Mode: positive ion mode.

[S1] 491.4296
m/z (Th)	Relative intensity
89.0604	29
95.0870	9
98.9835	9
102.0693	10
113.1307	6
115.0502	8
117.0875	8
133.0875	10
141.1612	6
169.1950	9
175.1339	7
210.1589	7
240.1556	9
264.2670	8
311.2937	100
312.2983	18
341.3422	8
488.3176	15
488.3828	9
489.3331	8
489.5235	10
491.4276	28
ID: Composition C28H59O6+; not identified further. This scan alone may not settle the call. Much of the strong signal is not assigned to this ion. Retention 510 s.

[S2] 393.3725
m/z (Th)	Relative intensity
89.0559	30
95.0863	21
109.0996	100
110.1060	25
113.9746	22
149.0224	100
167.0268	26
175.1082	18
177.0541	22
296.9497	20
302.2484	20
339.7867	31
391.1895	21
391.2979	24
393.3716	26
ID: Best ion formula, uncertain: C26H49O2+. Retention 502 s.

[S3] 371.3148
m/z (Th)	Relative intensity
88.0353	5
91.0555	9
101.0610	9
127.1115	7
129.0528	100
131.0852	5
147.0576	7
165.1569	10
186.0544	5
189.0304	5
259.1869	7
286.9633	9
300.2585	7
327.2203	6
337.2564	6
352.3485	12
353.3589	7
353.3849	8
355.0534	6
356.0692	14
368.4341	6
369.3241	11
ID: Best ion formula, uncertain: C22H43O4+. Estimated probability 0.80. Retention 501 s.
Assigned peaks: 127.1115: C8H15O+ | 129.0528: C6H9O3+ | 131.0852: C10H11+ | 259.1869: C14H27O4+

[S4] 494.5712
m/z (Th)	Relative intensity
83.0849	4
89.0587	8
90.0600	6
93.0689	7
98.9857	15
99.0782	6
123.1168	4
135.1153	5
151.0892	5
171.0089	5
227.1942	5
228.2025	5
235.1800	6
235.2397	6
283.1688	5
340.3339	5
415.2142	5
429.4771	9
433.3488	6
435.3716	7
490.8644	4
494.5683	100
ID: By mass alone: 135.1153 C10H15+, 123.1168 C9H15+, 93.0689 C7H9+, 89.0587 C4H9O2+, 83.0849 C6H11+. Possible markers: 89.0587 (polyethylene glycol unit). Retention 506 s.

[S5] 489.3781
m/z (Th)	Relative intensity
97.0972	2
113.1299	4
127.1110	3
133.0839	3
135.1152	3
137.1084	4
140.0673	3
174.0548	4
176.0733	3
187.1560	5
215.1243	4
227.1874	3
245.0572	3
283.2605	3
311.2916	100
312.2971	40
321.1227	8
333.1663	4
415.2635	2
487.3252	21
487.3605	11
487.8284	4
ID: Best ion formula, uncertain: C27H53O7+. Estimated probability 0.82. Retention 508 s.
Candidates for C27H52O7 [M+H]+, with the chance of each: CCCCCCCCCCCCCCCCCC(=O)OCCOCCOCCOCC(=O)OC (21%) | CCCCCCCCCCCCCCCCCC(=O)OCCOCCOCCOCCC(=O)O (11%) | none of these (68%)
Assigned peaks: 311.2916: C20H39O2+

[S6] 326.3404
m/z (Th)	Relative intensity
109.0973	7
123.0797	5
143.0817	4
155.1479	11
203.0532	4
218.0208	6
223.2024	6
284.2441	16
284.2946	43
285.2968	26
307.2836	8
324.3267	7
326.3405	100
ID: Composition C21H44NO+; not identified further. This scan alone may not settle the call. Retention 506 s.

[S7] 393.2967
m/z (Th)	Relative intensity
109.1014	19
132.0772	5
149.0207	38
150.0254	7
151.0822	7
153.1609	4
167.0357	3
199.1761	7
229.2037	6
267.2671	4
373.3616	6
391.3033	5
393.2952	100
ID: Best ion formula, uncertain: C22H42NaO4+. This scan alone may not settle the call. Retention 501 s.

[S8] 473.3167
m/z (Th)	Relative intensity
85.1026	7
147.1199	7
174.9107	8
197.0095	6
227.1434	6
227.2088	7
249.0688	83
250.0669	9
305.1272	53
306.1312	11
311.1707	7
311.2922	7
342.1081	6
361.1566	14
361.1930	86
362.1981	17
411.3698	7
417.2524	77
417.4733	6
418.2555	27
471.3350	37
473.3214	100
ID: Ranked ion formulas (unconfirmed): C31H41N2O2+ 0.18. Losses from the precursor: C4H8 to 417.2524. Retention 501 s.

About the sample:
Species: Homo sapiens
Mass spectrometer: maXis
Preparation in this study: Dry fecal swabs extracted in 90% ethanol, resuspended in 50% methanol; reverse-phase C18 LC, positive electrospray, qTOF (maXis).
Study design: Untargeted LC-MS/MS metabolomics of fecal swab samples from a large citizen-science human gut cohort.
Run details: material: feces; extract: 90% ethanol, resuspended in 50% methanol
Study: AmericanGut3K dataset
Keywords: Fecal
